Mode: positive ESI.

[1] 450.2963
- Large, >25%: 110.072 [C5H8N3+]	450.297 [precursor]
- Medium, 5-25%: 95.061 [C5H7N2+]	112.087 [C5H10N3+]	156.077 [C6H10N3O2+]	326.162	404.293 [C23H38N3O3+ (loss of CH2O2)]
- Small, <5%: 57.914	79.947	124.076 [C7H10NO+]	158.988	160.074	164.070	208.131	259.925	406.307 [C23H40N3O3+ (loss of CO2)]
Annotation?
C24H40N3O5+; most likely C24H39N3O5 as [M+H]+. No structure assigned. A better scan would help confirm this. Estimated probability 0.71. Eluted at 3.4 min.

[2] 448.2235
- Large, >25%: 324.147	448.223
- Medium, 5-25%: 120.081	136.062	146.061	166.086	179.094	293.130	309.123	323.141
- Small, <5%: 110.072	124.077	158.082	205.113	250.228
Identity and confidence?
Small ions: 136.062 C5H6N5+, 120.081 C8H10N+. Formula: undetermined. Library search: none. Eluted at 3.5 min.

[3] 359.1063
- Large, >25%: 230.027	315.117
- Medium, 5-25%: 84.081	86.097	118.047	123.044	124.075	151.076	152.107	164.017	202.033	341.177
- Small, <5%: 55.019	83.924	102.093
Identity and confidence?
Neutral losses: CO2 to 315.117. Ranked ion formulas (unconfirmed): C18H19N2O4S+, score 0.71; C12H20N2NaO9+, score 0.29. If right, neutral C18H18N2O4S, [M+H]+. Under C18H19N2O4S+: main product ions: 315.117 C17H19N2O2S+, 230.027 C12H8NO2S+, 202.033 C11H8NOS+, 164.017 C8H6NOS+, 152.107 C9H14NO+, 151.076 C9H11O2+, 124.075 C7H10NO+, 123.044 C7H7O2+, 86.097 C5H12N+, 84.081 C5H10N+. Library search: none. Eluted at 3.6 min.

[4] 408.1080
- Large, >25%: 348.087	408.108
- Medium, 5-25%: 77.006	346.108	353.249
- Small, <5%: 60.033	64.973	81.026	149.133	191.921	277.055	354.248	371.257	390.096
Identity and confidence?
Neutral losses: C2H4O2 to 348.087. Small ions: 149.133 C11H17+. Ranked ion formulas (unconfirmed): C20H20F2NO4S+, score 0.25. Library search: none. Eluted at 3.7 min.

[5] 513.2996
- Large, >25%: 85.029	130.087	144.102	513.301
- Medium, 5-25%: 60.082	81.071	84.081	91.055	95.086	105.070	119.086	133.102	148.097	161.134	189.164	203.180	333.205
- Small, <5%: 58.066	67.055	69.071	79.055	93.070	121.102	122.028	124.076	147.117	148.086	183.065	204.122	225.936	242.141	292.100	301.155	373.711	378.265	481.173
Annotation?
Small ions: 148.097 C6H14NO3+, 144.102 C7H14NO2+, 133.102 C10H13+, 130.087 C6H12NO2+, 119.086 C9H11+, 105.070 C8H9+, 95.086 C7H11+, 91.055 C7H7+, 85.029 C4H5O2+, 84.081 C5H10N+. Formula: undetermined. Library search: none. Eluted at 3.7 min.

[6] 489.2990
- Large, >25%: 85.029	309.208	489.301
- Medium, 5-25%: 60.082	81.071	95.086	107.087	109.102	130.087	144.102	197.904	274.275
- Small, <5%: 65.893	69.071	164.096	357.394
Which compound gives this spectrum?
Small ions: 144.102 C7H14NO2+, 130.087 C6H12NO2+, 109.102 C8H13+, 95.086 C7H11+, 85.029 C4H5O2+, 81.071 C6H9+. Formula: undetermined. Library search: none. Eluted at 3.8 min.

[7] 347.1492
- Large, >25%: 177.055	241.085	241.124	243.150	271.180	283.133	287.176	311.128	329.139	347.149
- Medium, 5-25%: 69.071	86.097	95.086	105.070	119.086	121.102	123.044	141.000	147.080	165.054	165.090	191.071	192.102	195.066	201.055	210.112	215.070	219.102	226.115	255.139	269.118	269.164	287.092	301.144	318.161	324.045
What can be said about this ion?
Neutral losses: H2O to 329.139, 2 H2O to 311.128, CH2O2 + H2O to 283.133. Small ions: 123.044 C7H7O2+, 121.102 C9H13+, 119.086 C9H11+, 105.070 C8H9+, 95.086 C7H11+, 86.097 C5H12N+. Formula: undetermined. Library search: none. Eluted at 3.8 min.

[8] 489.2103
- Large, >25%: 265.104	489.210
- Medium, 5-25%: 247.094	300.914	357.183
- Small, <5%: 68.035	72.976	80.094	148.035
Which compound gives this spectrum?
Tentative composition C24H34NaO9+. Eluted at 3.9 min.

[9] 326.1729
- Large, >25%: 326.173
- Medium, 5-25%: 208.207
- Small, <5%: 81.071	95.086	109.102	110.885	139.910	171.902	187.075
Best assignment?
Composition C18H25NNaO3+; not identified further. Another ion of the same compound would help confirm this. Eluted at 4.0 min.

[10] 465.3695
- Large, >25%: 84.081 [C5H10N+]	130.087 [C6H12NO2+]	465.370 [precursor]
- Medium, 5-25%: 81.071 [C6H9+]	83.050 [C5H7O+]	93.070 [C7H9+]	95.086 [C7H11+]	126.022	128.071 [C6H10NO2+]	336.290 [C21H38NO2+]	342.231	407.327 [C24H43N2O3+ (loss of C3H6O)]	420.348 [C26H46NO3+ (loss of CH3NO)]
- Small, <5%: 260.768	300.965	313.255
Annotation?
C27H49N2O4+; most likely C27H48N2O4 as [M+H]+. No structure assigned. Class: Carboxylic acids and derivatives. Estimated probability 0.73. Eluted at 4.1 min.

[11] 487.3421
- Large, >25%: 487.343 [precursor]
- Medium, 5-25%: 81.070 [C6H9+]	95.086 [C7H11+]	109.102 [C8H13+]	119.086 [C9H11+]	121.102 [C9H13+]	123.117 [C9H15+]	133.102 [C10H13+]	135.117 [C10H15+]	137.097 [C9H13O+]	137.132 [C10H17+]	147.117 [C11H15+]	149.096 [C10H13O+]	173.133 [C13H17+]	175.148 [C13H19+]	187.113 [C13H15O+]	191.143 [C13H19O+]	245.154 [C16H21O2+]	299.201 [C20H27O2+]	433.309	451.321 [C30H43O3+ (loss of 2 H2O)]	469.336
- Small, <5%: 67.055 [C5H7+]	93.071 [C7H9+]	94.944	125.097 [C8H13O+]	151.112 [C10H15O+]	157.102 [C12H13+]	166.192	177.129	183.118 [C14H15+]	185.131	199.111	210.902	231.094	357.240
Identity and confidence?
Composition C30H47O5+; not identified further. Estimated probability 0.99. Eluted at 4.1 min.
Chance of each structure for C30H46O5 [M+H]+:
0.07 CC(C)=CCCC(C)=CC=CC(C)=CC1CC2(C(O)O1)C(CCCO)C(=C(C)C=O)CCC2(C)O
0.06 CC1(C(=O)O)CCC2(C)CCC3(C)C(=CC(=O)C4C5(C)CC(O)C(O)C(C)(C)C5CCC43C)C2C1
0.05 CC1C2C3=C(O)C(=O)C4C5(C)CCC(=O)C(C)(C)C5CCC4(C)C3(C)C(O)CC2(C)CCC1(C)O
0.82 something else

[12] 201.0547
- Large, >25%: 201.055 [precursor]
- Medium, 5-25%: 108.045	109.053	110.056	115.055 [C9H7+ (loss of C3H2O3)]	143.050 [C10H7O+ (loss of C2H2O2)]	145.101	171.044 [C11H7O2+ (loss of CH2O)]	173.060 [C11H9O2+ (loss of CO)]
- Small, <5%: 66.050	79.055	91.055	95.086	105.070	106.065	107.074	107.086	114.954	117.070 [C9H9+ (loss of C3O3)]	118.980	119.086	131.086	159.045 [C10H7O2+ (loss of C2H2O)]	159.118	173.133
What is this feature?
Likely Piperic Acid, O=C(O)C=CC=Cc1ccc2c(c1)OCO2 or a close isomer (C12H10O4, [M+H-H2O]+). Class: Benzodioxoles. Estimated probability 0.71. Eluted at 4.2 min.
Chance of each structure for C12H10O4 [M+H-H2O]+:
0.40 Piperic Acid, O=C(O)C=CC=Cc1ccc2c(c1)OCO2
0.60 something else

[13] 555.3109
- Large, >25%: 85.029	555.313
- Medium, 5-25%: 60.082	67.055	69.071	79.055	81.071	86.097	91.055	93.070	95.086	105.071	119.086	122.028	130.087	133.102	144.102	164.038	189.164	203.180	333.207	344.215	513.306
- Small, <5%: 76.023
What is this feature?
Small ions: 144.102 C7H14NO2+, 133.102 C10H13+, 130.087 C6H12NO2+, 119.086 C9H11+, 105.071 C8H9+, 95.086 C7H11+, 93.070 C7H9+, 91.055 C7H7+, 86.097 C5H12N+, 85.029 C4H5O2+, 79.055 C6H7+, 69.071 C5H9+, 67.055 C5H7+. Ranked ion formulas (unconfirmed): C28H47N2O7S+, score 0.11. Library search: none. Eluted at 4.2 min.

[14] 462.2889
- Large, >25%: 83.050 [C5H7O+]	168.033 [C4H10NO4S+]	444.278 [C23H42NO5S+ (loss of H2O)]
- Medium, 5-25%: 81.071 [C6H9+]	86.061 [C4H8NO+]	95.087 [C7H11+]	105.915	109.102 [C8H13+]	126.022 [C2H8NO3S+]	166.053 [C5H12NO3S+]	208.064 [C7H14NO4S+]	315.051	344.225	386.237 [C20H36NO4S+ (loss of C3H8O2)]	436.744
- Small, <5%: 86.884
Annotation?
Tentative composition C23H44NO6S+. Estimated probability 0.69. Eluted at 4.3 min.

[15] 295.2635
- Large, >25%: 67.055 [C5H7+]	69.071 [C5H9+]	79.055 [C6H7+]	81.071 [C6H9+]	83.086 [C6H11+]	87.045 [C4H7O2+]	93.070 [C7H9+]	95.086 [C7H11+]	107.086 [C8H11+]	109.102 [C8H13+]	113.060 [C6H9O2+]	121.102 [C9H13+]	133.102 [C10H13+]	135.117 [C10H15+]	277.217	295.265 [precursor]
- Medium, 5-25%: 55.055 [C4H7+]	57.071 [C4H9+]	71.050 [C4H7O+]	71.086 [C5H11+]	83.050 [C5H7O+]	91.055 [C7H7+]	95.050 [C6H7O+]	97.066 [C6H9O+]	97.102 [C7H13+]	105.071 [C8H9+]	111.081 [C7H11O+]	119.086 [C9H11+]	123.118 [C9H15+]	139.112 [C9H15O+]	147.118 [C11H15+]	149.133 [C11H17+]	161.134 [C12H17+]	259.208	259.244 [C19H31+ (loss of 2 H2O)]	277.250
Which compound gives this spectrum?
A weak lead: FA 18:1;O methyl ester, C19H36O3, [M+H-H2O]+. Estimated probability 0.63. Eluted at 4.4 min.

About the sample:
Organism: Homo sapiens
Acquired on: Q Exactive
Study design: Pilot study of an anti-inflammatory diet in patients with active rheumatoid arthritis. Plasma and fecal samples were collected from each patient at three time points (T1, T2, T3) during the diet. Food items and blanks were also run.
Extract: methanol-water (1:1)
Clinical group: rheumatoid arthritis
Treatment: anti-inflammatory diet
Time: visit T3
Method: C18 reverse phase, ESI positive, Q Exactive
Material: feces
Project: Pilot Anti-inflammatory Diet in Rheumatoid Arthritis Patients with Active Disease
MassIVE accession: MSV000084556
